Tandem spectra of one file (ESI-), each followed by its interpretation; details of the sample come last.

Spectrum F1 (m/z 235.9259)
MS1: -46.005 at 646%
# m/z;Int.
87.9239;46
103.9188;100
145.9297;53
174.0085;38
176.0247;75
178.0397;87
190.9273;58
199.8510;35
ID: Reads as inorganic or metal-containing ion. tR 2.1 min. CE 21.5.

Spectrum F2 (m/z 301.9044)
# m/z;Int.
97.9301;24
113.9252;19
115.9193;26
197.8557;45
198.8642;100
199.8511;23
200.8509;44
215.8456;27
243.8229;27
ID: Reads as inorganic or metal-containing ion. tR 2.1 min. CE 21.5.

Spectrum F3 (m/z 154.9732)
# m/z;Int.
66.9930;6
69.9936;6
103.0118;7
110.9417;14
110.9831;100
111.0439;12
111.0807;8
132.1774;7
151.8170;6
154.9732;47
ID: Reads as inorganic or metal-containing ion. tR 2.1 min. CE 21.5.

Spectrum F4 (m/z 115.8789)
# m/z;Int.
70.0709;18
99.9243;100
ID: Reads as inorganic or metal-containing ion. This scan alone may not settle the call. The spectrum may be mixed. tR 2.1 min. CE 21.5.

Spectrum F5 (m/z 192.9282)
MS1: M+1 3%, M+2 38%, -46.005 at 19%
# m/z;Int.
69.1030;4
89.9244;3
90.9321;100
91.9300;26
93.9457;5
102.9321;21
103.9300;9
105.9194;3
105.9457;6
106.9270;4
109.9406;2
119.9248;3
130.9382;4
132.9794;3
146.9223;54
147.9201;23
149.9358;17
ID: Reads as inorganic or metal-containing ion. tR 2.1 min. CE 21.5.

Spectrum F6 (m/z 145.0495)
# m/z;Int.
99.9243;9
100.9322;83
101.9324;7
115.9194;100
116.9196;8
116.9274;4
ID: Reads as inorganic or metal-containing ion. The spectrum may be mixed. tR 2.1 min. CE 21.5.

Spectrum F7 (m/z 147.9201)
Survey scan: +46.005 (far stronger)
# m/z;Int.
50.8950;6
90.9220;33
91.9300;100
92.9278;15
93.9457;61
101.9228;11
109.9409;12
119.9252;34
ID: Reads as inorganic or metal-containing ion. tR 2.1 min. CE 21.5.

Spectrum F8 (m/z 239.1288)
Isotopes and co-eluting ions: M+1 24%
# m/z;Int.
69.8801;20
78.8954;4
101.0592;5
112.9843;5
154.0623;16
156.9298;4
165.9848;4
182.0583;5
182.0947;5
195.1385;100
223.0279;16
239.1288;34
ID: Ion C13H19O4-, likely [M-H]- of C13H20O4; structure open. This scan alone may not settle the call. tR 2.1 min. CE 21.5.
Candidates for C13H20O4 [M-H]-, with the chance of each: CC(C)CC(=O)C1=C(O)C(CC(C)C)OC1=O, p=0.06; CC(C)(C)C(=O)C1(O)OC(=O)C=C1C(C)(C)C (in silico), p=0.06; none of these, p=0.88

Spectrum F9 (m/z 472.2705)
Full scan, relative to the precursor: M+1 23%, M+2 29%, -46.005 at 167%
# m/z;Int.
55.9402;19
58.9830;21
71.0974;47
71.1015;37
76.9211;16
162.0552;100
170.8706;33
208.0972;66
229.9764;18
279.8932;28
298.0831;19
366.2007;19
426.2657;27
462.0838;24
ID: Tentative composition C27H38NO6-. This scan alone may not settle the call. Much of the strong signal is not assigned to this ion. tR 2.1 min. CE 21.5.

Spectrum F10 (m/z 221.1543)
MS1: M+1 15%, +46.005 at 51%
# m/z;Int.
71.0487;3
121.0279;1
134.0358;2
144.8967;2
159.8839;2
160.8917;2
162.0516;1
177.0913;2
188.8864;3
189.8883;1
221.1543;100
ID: Reads as inorganic or metal-containing ion. This scan alone may not settle the call. tR 2.1 min. CE 21.5.

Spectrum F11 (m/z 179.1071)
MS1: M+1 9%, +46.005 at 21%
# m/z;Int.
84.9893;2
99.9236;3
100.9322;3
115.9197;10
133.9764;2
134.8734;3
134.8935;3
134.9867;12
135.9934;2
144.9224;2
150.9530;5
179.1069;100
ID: Reads as inorganic or metal-containing ion. tR 2.1 min. CE 21.5.

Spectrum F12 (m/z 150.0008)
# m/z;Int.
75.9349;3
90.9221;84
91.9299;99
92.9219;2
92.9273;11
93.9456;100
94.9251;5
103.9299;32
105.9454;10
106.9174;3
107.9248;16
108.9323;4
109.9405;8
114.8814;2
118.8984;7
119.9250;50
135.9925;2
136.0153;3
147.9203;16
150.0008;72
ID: Reads as inorganic or metal-containing ion. The spectrum may be mixed. tR 2.1 min. CE 21.5.

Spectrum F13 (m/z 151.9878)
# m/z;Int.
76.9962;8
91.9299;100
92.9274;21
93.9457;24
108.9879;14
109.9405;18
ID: Reads as inorganic or metal-containing ion. tR 2.1 min. CE 21.5.

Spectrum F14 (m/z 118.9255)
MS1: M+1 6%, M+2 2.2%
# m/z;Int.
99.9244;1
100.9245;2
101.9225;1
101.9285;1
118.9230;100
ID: Reads as inorganic or metal-containing ion. tR 2.1 min. CE 21.5.

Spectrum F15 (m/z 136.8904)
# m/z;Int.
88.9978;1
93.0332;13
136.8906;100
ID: Reads as inorganic or metal-containing ion. This scan alone may not settle the call. tR 2.1 min. CE 21.5.

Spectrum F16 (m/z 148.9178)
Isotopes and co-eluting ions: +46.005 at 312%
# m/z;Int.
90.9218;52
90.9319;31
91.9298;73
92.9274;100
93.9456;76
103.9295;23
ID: Reads as inorganic or metal-containing ion. tR 2.1 min. CE 21.5.

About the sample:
Organism: Solanum lycopersicum
Mass spectrometer: Thermo Q Exactive Plus Orbitrap
Treatment: hypoxia (48 h waterlogging)
Method: C30 reversed phase, negative mode
Extract: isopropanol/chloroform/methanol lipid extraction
Strain: Moneymaker
Material: roots
This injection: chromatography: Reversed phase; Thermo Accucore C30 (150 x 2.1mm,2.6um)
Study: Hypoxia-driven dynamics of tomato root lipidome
